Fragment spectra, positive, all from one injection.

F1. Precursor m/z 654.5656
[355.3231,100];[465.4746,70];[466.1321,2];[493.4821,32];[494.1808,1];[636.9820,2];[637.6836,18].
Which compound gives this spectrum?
The ion is C39H76NO6+. A better scan would help confirm this. RT 1424 s.

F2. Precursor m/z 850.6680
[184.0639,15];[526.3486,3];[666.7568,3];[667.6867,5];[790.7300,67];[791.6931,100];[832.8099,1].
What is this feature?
Ion formula probably C50H93NO7P+. A better scan would help confirm this. RT 1436 s.

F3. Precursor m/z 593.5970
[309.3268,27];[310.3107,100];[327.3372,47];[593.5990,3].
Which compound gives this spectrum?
Peaks explained: 327.3372 C20H43N2O+, 310.3107 C20H40NO+, 309.3268 C20H41N2+. [M+H]+ of C38H76N2O2; probably CCCCCCCCCCCCCCCCCC(=O)NCCNC(=O)CCCCCCCCCCCCCCCCC or a near isomer. Likely class: Fatty Acyls. RT 1437 s.
Structure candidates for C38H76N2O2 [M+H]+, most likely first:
- CCCCCCCCCCCCCCCCCC(=O)NCCNC(=O)CCCCCCCCCCCCCCCCC: 0.75
- not listed: 0.25

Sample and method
Organism: Homo sapiens
Acquired on: LTQ Velos ETD
Study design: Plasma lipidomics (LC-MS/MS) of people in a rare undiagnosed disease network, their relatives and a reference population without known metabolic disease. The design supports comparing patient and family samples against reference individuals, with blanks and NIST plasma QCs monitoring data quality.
Sample: material: blood plasma; clinical group: reference population, no known metabolic disease; method: LC-MS/MS lipidomics positive mode
Study: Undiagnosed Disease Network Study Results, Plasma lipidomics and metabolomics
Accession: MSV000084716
